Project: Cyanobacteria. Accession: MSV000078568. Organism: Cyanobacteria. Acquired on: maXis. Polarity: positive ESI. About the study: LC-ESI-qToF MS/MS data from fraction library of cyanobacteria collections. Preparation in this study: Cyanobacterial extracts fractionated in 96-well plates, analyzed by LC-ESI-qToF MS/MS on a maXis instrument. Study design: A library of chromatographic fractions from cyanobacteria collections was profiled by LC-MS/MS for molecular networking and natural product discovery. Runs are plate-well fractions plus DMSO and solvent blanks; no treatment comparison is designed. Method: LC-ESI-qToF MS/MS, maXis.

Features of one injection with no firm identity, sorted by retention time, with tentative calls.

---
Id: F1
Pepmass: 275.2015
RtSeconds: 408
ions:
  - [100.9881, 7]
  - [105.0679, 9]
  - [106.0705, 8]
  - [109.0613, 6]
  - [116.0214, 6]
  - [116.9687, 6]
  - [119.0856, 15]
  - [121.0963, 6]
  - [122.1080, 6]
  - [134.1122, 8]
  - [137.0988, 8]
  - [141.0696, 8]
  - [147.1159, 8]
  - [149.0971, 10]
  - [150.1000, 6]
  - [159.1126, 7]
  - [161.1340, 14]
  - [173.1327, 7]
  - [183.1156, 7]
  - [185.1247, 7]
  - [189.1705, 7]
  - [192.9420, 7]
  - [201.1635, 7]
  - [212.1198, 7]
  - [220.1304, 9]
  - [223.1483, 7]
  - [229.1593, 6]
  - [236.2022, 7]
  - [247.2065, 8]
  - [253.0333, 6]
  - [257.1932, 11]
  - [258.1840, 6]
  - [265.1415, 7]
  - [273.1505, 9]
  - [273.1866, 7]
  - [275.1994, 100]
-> Best ion formula, uncertain: C18H27O2+.

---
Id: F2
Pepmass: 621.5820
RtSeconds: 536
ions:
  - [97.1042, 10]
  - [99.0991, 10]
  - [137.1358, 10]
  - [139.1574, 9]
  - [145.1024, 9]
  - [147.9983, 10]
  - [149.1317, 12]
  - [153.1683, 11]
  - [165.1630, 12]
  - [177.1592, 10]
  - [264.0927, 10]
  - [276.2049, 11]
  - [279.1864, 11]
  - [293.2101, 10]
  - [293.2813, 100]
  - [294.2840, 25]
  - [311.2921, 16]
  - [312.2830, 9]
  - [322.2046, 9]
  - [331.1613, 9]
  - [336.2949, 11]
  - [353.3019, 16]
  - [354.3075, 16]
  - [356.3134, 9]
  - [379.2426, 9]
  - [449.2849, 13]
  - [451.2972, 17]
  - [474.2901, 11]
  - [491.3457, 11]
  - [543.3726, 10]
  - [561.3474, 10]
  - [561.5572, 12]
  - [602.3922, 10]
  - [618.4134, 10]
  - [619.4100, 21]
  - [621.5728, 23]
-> Best ion formula, uncertain: C40H77O4+.

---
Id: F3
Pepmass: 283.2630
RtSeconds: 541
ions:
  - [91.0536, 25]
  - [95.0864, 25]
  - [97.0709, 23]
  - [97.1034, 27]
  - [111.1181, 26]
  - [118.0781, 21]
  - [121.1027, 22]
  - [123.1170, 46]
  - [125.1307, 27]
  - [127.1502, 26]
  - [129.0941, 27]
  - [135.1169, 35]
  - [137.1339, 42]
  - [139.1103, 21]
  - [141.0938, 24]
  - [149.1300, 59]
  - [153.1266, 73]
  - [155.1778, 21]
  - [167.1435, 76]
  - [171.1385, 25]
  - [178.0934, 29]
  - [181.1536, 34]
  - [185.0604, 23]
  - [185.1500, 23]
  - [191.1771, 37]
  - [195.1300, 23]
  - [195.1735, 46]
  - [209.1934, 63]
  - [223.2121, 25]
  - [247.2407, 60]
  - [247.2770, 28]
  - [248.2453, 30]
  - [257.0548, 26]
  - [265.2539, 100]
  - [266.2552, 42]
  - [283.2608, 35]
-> The ion is C18H35O2+.

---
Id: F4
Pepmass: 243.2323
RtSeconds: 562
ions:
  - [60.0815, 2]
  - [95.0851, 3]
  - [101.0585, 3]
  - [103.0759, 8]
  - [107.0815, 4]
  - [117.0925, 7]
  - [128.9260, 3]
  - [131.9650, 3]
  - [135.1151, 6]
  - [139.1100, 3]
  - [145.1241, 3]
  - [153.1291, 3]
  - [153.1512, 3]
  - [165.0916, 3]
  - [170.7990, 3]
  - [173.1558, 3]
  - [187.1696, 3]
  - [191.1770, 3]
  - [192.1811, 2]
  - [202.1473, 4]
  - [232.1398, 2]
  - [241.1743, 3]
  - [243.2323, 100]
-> Likely formula C15H30O2 ([M+H]+, ion C15H31O2+).

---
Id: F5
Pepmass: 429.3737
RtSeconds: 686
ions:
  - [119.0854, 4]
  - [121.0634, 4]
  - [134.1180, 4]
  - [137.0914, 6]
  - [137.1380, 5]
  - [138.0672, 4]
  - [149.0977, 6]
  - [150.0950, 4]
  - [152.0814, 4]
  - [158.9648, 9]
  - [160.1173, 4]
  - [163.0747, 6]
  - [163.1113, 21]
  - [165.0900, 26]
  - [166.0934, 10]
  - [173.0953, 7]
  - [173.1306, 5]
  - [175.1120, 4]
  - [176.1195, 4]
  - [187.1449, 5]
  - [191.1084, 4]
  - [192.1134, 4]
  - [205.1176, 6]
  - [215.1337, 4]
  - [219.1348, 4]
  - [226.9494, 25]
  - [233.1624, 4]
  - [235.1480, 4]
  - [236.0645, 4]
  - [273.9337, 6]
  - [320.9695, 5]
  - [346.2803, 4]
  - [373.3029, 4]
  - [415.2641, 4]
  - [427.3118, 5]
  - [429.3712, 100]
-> Best ion formula, uncertain: C29H49O2+.
